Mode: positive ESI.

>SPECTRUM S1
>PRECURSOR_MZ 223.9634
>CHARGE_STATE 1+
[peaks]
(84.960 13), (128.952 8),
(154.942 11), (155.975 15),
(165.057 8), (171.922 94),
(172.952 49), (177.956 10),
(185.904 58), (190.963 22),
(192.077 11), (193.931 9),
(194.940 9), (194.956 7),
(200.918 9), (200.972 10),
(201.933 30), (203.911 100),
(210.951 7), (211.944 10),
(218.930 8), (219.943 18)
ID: Likely inorganic or metal-containing ion. tR 0.4 min.

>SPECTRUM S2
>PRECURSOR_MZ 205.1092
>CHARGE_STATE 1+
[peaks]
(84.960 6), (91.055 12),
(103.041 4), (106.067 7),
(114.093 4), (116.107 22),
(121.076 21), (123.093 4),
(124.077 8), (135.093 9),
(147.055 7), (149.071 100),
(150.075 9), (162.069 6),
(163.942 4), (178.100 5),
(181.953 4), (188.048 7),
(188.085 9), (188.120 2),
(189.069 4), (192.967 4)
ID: Candidate ion formulas, none certain: C10H13N4O+ 0.77. Under C10H13N4O+: fragments: 149.071 C8H9N2O+, 147.055 C8H7N2O+, 123.093 C7H11N2+, 121.076 C7H9N2+, 91.055 C7H7+. tR 0.6 min.

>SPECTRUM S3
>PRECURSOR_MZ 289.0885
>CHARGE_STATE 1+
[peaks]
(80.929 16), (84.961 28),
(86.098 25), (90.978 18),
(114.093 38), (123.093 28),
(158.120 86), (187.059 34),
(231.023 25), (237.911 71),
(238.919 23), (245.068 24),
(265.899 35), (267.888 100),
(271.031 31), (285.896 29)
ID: Fragments with one fitting formula: 123.093 C7H11N2+, 86.098 C5H12N+. Commonly read as 86.098 (leucine or isoleucine immonium), though other structures fit. tR 0.7 min.

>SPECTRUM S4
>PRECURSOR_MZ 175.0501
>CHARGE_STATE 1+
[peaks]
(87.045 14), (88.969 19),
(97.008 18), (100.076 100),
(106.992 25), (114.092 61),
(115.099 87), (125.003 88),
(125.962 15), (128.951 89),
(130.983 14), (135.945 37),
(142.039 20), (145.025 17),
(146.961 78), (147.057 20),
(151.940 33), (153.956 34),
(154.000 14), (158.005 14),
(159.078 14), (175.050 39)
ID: Best ion formula, uncertain: C9H7N2O2+. Another ion of the same compound would help confirm this. Much of the strong signal is not assigned to this ion. tR 0.8 min.

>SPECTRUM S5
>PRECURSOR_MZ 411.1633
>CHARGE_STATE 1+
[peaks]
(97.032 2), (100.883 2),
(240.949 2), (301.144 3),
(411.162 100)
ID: Best ion formula, uncertain: C18H28NaO9+. Another ion of the same compound would help confirm this. tR 1.2 min.

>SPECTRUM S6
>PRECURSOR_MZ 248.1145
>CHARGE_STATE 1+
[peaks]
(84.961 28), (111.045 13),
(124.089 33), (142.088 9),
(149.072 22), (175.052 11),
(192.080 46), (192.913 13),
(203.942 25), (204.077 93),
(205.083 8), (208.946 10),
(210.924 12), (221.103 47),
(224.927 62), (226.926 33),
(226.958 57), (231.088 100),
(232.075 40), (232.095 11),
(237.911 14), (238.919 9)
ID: Neutral losses: NH3 to 231.088, HCN to 221.103. Fragments with one fitting formula: 142.088 C7H12NO2+, 111.045 C6H7O2+. tR 1.5 min.

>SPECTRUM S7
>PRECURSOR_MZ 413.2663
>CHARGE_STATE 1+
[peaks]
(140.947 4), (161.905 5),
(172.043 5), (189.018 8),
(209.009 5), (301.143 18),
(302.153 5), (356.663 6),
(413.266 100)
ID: Tentatively Diisooctyl phthalate, CC(C)CCCCCOC(=O)c1ccccc1C(=O)OCCCCCC(C)C or a related isomer (C24H38O4, [M+Na]+). tR 1.5 min.

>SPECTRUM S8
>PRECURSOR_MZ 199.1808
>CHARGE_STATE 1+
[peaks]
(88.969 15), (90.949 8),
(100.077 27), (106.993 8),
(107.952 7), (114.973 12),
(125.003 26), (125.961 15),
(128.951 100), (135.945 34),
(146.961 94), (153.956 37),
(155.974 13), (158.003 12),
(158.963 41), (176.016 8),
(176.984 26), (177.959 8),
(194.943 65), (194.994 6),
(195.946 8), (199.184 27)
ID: Best ion formula, uncertain: C11H23N2O+. This spectrum alone may not be enough to confirm it. Much of the strong signal is not assigned to this ion. tR 1.5 min.

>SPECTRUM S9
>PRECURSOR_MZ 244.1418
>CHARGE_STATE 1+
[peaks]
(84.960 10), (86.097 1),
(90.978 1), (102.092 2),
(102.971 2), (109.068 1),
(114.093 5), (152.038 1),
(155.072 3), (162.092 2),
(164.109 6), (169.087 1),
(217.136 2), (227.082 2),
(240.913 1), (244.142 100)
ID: Composition C12H19N3NaO+; not identified further. Another ion of the same compound would help confirm this. tR 2.0 min.

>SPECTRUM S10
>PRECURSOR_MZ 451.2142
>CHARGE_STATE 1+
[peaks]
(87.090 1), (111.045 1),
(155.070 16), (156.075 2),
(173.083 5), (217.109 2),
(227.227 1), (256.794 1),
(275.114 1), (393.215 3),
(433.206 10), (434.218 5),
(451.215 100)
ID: Candidate ion formulas, none certain: C19H32N4NaO7+ 0.10. Neutral losses: H2O to 433.206. Fragments with one fitting formula: 111.045 C6H7O2+. tR 2.3 min.

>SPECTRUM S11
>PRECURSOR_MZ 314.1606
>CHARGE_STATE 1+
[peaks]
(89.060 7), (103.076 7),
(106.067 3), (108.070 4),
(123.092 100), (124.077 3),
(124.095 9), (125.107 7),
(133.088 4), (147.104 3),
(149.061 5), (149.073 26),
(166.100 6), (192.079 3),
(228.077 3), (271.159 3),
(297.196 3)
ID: Best ion formula, uncertain: C16H20N5O2+. tR 2.3 min.
Assigned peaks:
- 149.061 C9H9O2+
- 125.107 C7H13N2+
- 123.092 C7H11N2+
- 103.076 C5H11O2+

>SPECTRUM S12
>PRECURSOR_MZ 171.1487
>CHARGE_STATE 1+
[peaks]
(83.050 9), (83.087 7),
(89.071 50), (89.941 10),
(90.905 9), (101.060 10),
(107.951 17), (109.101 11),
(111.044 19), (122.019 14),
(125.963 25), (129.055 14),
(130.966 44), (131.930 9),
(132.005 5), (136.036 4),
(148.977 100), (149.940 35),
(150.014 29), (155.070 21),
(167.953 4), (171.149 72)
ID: Best ion formula, uncertain: C9H19N2O+. This spectrum alone may not be enough to confirm it. Much of the strong signal is not assigned to this ion. tR 2.3 min.

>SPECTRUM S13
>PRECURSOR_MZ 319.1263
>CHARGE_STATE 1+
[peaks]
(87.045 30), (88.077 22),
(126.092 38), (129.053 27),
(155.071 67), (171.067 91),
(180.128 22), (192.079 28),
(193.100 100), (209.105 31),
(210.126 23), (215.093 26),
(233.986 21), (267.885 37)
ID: Fragments with one fitting formula: 126.092 C7H12NO+, 88.077 C4H10NO+, 87.045 C4H7O2+. tR 2.3 min.

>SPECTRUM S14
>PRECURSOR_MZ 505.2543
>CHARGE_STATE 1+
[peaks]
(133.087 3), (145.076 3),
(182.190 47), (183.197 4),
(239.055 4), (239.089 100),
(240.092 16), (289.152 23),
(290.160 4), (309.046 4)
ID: Candidate ion formulas, none certain: C26H37N2O8+ 0.13. tR 2.5 min.

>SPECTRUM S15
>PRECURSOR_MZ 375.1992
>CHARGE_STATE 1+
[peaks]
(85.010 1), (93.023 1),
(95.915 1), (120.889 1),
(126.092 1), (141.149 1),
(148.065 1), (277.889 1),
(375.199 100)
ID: Composition C16H32NaO8+; not identified further. Another ion of the same compound would help confirm this. tR 2.5 min.

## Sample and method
Organism: Homo sapiens
MS platform: Q Exactive
Study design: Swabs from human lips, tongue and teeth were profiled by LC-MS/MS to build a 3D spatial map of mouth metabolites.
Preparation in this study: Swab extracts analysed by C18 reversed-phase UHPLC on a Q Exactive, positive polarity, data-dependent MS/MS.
Method: C18 RP-UHPLC, Q Exactive, positive mode
Material: mouth swab
Data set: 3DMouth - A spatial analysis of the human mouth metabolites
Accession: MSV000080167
